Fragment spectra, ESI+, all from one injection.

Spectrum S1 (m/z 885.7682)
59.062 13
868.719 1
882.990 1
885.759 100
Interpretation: Tentative composition C55H101N2O6+. Another ion of the same compound would help confirm this. Elutes at 598 s.

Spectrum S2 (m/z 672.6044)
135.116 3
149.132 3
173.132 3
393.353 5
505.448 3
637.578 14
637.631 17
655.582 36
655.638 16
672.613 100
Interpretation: By mass alone: 173.132 C13H17+, 149.132 C11H17+. Elutes at 562 s.

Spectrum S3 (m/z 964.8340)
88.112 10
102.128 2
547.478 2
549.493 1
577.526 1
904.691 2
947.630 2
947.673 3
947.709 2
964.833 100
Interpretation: Tentative composition C62H110NO6+. Elutes at 602 s.
Assigned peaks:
  88.112: C5H14N+
  102.128: C6H16N+
  549.493: C38H63NO+•
  964.833: C62H110NO6+ precursor

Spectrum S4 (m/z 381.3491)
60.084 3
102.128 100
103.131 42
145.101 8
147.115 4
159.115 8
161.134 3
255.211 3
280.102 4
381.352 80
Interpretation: By mass alone: 145.101 C11H13+, 102.128 C6H16N+. Elutes at 655 s.

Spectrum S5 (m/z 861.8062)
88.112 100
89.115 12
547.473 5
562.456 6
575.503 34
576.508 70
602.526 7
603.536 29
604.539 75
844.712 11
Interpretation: Tentative composition C55H106NO5+. What was isolated is the M+1 isotope of that ion. Elutes at 578 s.

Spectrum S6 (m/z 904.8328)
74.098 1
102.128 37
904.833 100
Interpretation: Tentative composition C57H110NO6+. Elutes at 607 s.

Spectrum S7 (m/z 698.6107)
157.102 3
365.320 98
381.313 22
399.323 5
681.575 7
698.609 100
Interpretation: Likely formula C45H76O4 ([M+NH4]+, ion C45H80NO4+). Elutes at 572 s.
Assigned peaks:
  365.320: C27H41+
  381.313: C27H41O+
  399.323: C27H43O2+
  698.609: C45H80NO4+ precursor
Possible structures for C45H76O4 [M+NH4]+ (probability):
  CCCCCCCCC=CCCCCCCCC(=O)OC1CCC2(C)C3CCC4(C)C(C(C)CCCC(C)C)CCC4C34C=CC2(C1)OO4 (in silico) (0.14)
  CCCCCC=CCC=CCCCCCCCC(=O)OC1CCC2(C)C(=CC(OO)C3C2CCC2(C)C(C(C)CCCC(C)C)CCC32)C1 (0.06)
  something else (0.80)

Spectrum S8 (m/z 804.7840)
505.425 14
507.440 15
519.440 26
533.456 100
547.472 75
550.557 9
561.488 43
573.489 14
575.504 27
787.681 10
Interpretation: Tentative composition C52H102NO4+. Some main peaks are unassigned, so the spectrum may be mixed. Elutes at 585 s.

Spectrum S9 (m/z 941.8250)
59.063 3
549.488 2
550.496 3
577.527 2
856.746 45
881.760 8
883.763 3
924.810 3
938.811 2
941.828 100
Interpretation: Tentative composition C59H109N2O6+. Another ion of the same compound would help confirm this. Elutes at 632 s.
Assigned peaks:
  549.488: C35H65O4+
  550.496: C38H64NO+
  577.527: C36H69N2O3+
  856.746: C55H100O6+•
  881.760: C57H101O6+
  941.828: C59H109N2O6+ precursor

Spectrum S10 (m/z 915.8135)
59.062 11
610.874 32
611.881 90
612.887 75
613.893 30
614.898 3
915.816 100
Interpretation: Tentative composition C57H107N2O6+. Another ion of the same compound would help confirm this. Some main peaks are unassigned, so the spectrum may be mixed. Elutes at 626 s.

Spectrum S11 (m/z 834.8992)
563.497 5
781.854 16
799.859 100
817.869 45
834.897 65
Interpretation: Losses from the precursor: NH3 to 817.869, H2O + NH3 to 799.859. Elutes at 709 s.

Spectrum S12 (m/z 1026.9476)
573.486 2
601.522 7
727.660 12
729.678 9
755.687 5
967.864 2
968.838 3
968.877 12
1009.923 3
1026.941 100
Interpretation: Tentative composition C66H124NO6+. Elutes at 689 s.
Assigned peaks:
  573.486: C37H65O4+
  601.522: C39H69O4+
  727.660: C48H87O4+
  729.678: C48H89O4+
  755.687: C50H91O4+
  967.864: C63H115O6+
  968.877: C63H116O6+•
  1026.941: C66H124NO6+ precursor

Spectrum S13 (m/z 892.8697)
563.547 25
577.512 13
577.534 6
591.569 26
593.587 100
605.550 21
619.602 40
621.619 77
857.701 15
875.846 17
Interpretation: Tentative composition C57H114NO5+. Elutes at 688 s.
Assigned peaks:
  591.569: C39H75O3+
  593.587: C39H77O3+
  619.602: C41H79O3+
  621.619: C41H81O3+
  875.846: C57H111O5+

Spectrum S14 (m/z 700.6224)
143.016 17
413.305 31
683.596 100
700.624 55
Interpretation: [M+NH4]+ of C42H82O4S; a weak lead is octadecyl 3-(3-octadecoxy-3-oxopropyl)sulfanylpropanoate, CCCCCCCCCCCCCCCCCCOC(=O)CCSCCC(=O)OCCCCCCCCCCCCCCCCCC or something close to it. Elutes at 597 s.
Assigned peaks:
  143.016: C6H7O2S+
  683.596: C42H83O4S+
  700.624: C42H86NO4S+ precursor
Possible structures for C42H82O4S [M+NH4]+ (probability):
  octadecyl 3-(3-octadecoxy-3-oxopropyl)sulfanylpropanoate, CCCCCCCCCCCCCCCCCCOC(=O)CCSCCC(=O)OCCCCCCCCCCCCCCCCCC (0.52)
  CC(C)CCCCCCCCCCCCCCCOC(=O)CCSCCC(=O)OCCCCCCCCCCCCCCCC(C)C (0.11)
  something else (0.37)

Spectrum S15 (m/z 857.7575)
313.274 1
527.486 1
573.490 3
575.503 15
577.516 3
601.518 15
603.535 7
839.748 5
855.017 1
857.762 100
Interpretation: Tentative composition C55H101O6+. Elutes at 625 s.
Assigned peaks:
  313.274: C19H37O3+
  573.490: C37H65O4+
  575.503: C37H67O4+
  577.516: C37H69O4+
  601.518: C39H69O4+
  603.535: C39H71O4+
  839.748: C55H99O5+
  857.762: C55H101O6+ precursor

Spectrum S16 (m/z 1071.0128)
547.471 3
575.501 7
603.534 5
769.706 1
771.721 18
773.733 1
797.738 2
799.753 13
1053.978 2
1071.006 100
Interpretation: Tentative composition C69H132NO6+. Elutes at 730 s.
Assigned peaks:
  603.534: C39H71O4+
  769.706: C51H93O4+
  771.721: C51H95O4+
  773.733: C51H97O4+
  797.738: C53H97O4+
  799.753: C53H99O4+
  1053.978: C69H129O6+
  1071.006: C69H132NO6+ precursor

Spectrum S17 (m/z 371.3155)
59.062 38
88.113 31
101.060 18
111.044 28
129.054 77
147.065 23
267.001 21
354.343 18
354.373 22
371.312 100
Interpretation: Tentative composition C22H43O4+. Elutes at 680 s.

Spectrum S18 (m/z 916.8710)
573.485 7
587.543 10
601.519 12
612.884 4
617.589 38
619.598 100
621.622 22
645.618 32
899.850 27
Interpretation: Tentative composition C59H114NO5+. Elutes at 676 s.
Assigned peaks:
  617.589: C41H77O3+
  619.598: C41H79O3+
  645.618: C43H81O3+

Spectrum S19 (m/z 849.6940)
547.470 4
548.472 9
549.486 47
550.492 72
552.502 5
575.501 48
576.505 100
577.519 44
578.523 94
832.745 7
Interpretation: Tentative composition C53H94NaO6+. Elutes at 709 s.

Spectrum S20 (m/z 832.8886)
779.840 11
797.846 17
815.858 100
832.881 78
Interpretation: Tentative composition C56H114NO2+. Elutes at 713 s.
Assigned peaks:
  779.840: C56H107+
  797.846: C56H109O+
  815.858: C56H111O2+
  832.881: C56H114NO2+ precursor

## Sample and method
Source: Aedes albopictus
Time: 11 days post-oviposition
Treatment: long day photoperiod (16h light:8h dark), non-diapause
Material: eggs
Method: QTOF positive mode
Study: Metabolomics Workbench ST000722 - GNPS - Metabolomics of Diapause in Aedes albopictus
Keywords: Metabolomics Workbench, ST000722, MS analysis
